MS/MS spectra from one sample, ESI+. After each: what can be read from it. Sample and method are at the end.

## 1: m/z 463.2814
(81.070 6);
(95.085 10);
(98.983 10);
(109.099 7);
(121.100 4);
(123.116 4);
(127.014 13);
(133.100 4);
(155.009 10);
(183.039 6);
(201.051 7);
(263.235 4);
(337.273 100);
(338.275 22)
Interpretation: Assigned ions: 337.273 C21H37O3+, 127.014 C2H8O4P+, 95.085 C7H11+. [M+H]+ of C23H43O7P; a weak lead is CCCCCC=CCC=CCCCCCCCC(=O)OCC(O)COP(=O)(O)OCC or something close to it. Estimated probability 0.53. Retention 7.4 min.
Ranked candidates for C23H43O7P [M+H]+: CCCCCC=CCC=CCCCCCCCC(=O)OCC(O)COP(=O)(O)OCC, p=0.41 | CCCCCC=CCC=CCCCCCCCC(=O)OC(CO)COP(=O)(O)OCC (in silico), p=0.05 | none of these, p=0.54

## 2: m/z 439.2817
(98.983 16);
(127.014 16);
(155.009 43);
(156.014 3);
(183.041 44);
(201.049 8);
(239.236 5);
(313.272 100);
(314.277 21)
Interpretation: [M+H]+ of C21H43O7P; a weak lead is CCCCCCCCCCCCCCCC(=O)OCC(O)COP(=O)(O)OCC or something close to it. Estimated probability 0.69. Retention 7.8 min.
Ranked candidates for C21H43O7P [M+H]+: CCCCCCCCCCCCCCCC(=O)OCC(O)COP(=O)(O)OCC, p=0.69 | CCCCCCCCCCCCCCCC(=O)OCC(O)COP(=O)(OC)OC, p=0.07 | none of these, p=0.24

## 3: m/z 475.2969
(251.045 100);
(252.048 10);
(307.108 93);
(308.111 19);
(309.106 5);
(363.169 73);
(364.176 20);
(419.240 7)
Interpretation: C28H44O4P+; most likely C28H43O4P as [M+H]+. No structure assigned. Estimated probability 0.90. Retention 8.2 min.
Ranked candidates for C28H43O4P [M+H]+: bis(2,4-ditert-butylphenyl) hydrogen phosphate, CC(C)(C)c1ccc(OP(=O)(O)Oc2ccc(C(C)(C)C)cc2C(C)(C)C)c(C(C)(C)C)c1, p=0.30 | bis(2,6-ditert-butylphenyl) hydrogen phosphate, CC(C)(C)c1cccc(C(C)(C)C)c1OP(=O)(O)Oc1c(C(C)(C)C)cccc1C(C)(C)C, p=0.07 | CC(C)(C)CC(C)(C)c1ccc(OP(=O)(O)Oc2ccc(C(C)(C)CC(C)(C)C)cc2)cc1, p=0.04 | bis(3,5-ditert-butylphenyl) hydrogen phosphate, CC(C)(C)c1cc(OP(=O)(O)Oc2cc(C(C)(C)C)cc(C(C)(C)C)c2)cc(C(C)(C)C)c1, p=0.03 | none of these, p=0.56

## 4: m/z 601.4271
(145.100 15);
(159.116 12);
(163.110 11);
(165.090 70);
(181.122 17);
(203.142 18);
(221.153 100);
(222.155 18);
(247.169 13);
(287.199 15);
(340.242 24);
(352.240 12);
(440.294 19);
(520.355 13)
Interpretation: Best ion formula, uncertain: C40H57O4+. Estimated probability 0.79. Retention 9.1 min.

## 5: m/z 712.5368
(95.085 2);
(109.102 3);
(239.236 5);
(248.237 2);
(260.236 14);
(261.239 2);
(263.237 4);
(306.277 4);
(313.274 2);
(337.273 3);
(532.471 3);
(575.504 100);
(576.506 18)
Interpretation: Tentatively the lipid HexCer 34:3;O3 (C40H73NO9, [M+H]+). A better scan would help confirm this. Estimated probability 0.54. Retention 9.5 min.

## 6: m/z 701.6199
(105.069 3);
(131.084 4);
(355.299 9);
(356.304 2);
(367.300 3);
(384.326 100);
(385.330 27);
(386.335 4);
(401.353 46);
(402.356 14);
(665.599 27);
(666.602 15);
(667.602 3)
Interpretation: Best ion formula, uncertain: C44H81N2O4+. Estimated probability 0.67. Retention 9.6 min.
Ranked candidates for C44H80N2O4 [M+H]+: CCCCCCC(O)CCCCCCCCCCC(=O)NCc1cccc(CNC(=O)CCCCCCCCCCC(O)CCCCCC)c1, p=0.28 | CCCCCCC(O)CCCCCCCCCCC(=O)NCc1ccc(CNC(=O)CCCCCCCCCCC(O)CCCCCC)cc1, p=0.17 | CCCCCCCC(O)CCCCCCCCCC(=O)NCc1cccc(CNC(=O)CCCCCCCCCC(O)CCCCCCC)c1, p=0.03 | none of these, p=0.52

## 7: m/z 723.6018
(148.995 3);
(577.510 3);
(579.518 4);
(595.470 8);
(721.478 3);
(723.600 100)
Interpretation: Best ion formula, uncertain: C44H80N2NaO4+. This ion alone may not settle the call. Estimated probability 0.65. Retention 9.6 min.

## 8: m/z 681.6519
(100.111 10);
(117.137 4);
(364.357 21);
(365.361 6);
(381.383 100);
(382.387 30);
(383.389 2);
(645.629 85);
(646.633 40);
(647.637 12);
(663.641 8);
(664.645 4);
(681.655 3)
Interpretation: [M+H]+ of C42H84N2O4; a weak lead is CCCCCCC(O)CCCCCCCCCCC(=O)NCCCCCCNC(=O)CCCCCCCCCCC(O)CCCCCC or something close to it. Estimated probability 0.51. Retention 9.6 min.
Ranked candidates for C42H84N2O4 [M+H]+: CCCCCCC(O)CCCCCCCCCCC(=O)NCCCCCCNC(=O)CCCCCCCCCCC(O)CCCCCC, p=0.51 | CCCCCCCCC(O)CCCCCCCCC(=O)NCCCCCCNC(=O)CCCCCCCCC(O)CCCCCCCC, p=0.04 | none of these, p=0.45

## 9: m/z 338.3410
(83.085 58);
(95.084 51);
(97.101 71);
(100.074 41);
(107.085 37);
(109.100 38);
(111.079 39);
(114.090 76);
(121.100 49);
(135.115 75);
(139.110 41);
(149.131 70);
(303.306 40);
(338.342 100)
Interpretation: Fragment formulas: 135.115 C10H15+, 114.090 C6H12NO+, 97.101 C7H13+. C22H44NO+; most likely C22H43NO as [M+H]+. No structure assigned. Estimated probability 0.96. Retention 9.7 min.

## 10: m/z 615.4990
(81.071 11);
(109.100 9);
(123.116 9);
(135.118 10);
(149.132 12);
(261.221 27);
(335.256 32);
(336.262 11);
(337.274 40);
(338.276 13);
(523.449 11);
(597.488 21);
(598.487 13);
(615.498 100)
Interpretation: Ion formula C39H67O5+; adduct and structure open. Estimated probability 1.00. Retention 9.9 min.

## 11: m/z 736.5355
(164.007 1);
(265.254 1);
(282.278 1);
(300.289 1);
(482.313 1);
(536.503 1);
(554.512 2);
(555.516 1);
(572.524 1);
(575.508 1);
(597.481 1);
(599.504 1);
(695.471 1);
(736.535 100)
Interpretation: Tentatively the lipid HexCer 34:2;O3 (C40H75NO9, [M+Na]+). This ion alone may not settle the call. Estimated probability 0.87. Retention 9.9 min.

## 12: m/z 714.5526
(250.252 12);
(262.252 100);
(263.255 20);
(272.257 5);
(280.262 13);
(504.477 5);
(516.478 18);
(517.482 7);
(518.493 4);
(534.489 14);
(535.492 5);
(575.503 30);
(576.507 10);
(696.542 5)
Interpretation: Tentatively the lipid HexCer 34:2;O3 (C40H75NO9, [M+H]+). Estimated probability 0.54. Retention 9.9 min.

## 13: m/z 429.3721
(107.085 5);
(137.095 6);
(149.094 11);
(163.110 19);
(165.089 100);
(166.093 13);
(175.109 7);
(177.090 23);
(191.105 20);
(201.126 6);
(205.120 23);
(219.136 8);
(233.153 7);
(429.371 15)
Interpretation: C29H49O2+; most likely C29H48O2 as [M+H]+. No structure assigned. Estimated probability 0.72. Retention 10.5 min.
Ranked candidates for C29H48O2 [M+H]+: C=C(C)CCCC(C)CCCC(C)CCCC1(C)CCc2c(C)c(O)c(C)c(C)c2O1, p=0.30 | C=C(C)C(CCC(C)CCCC(C)C)CCC1(C)CCc2c(C)c(O)c(C)c(C)c2O1, p=0.03 | none of these, p=0.67

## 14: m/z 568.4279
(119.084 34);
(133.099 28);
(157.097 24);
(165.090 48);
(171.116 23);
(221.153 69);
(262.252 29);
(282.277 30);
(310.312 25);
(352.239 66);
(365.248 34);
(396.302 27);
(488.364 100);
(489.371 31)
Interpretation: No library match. No confident formula. Retention 10.9 min.

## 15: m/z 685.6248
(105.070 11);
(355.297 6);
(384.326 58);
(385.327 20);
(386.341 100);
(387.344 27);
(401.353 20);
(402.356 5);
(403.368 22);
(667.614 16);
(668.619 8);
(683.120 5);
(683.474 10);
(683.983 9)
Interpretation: Best ion formula, uncertain: C44H81N2O3+. Estimated probability 0.59. Retention 11.1 min.
Ranked candidates for C44H80N2O3 [M+H]+: CCCCCCCCCCCCCCCCCC(=O)NCc1cccc(CNC(=O)CCCCCCCCCCC(O)CCCCCC)c1, p=0.26 | none of these, p=0.74

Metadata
Source given for the study: food metagenome
Instrument: maXis
Preparation in this study: Standard ethanol extraction of food; C18 reversed-phase UHPLC, Bruker maXis Impact QTOF, positive polarity LC-MS/MS.
This injection: material: Orange_peel; extract: ethanol; method: C18 UHPLC, positive mode, maXis Impact
Data set: GFOP - Food - plate26 fruit/veg mixed
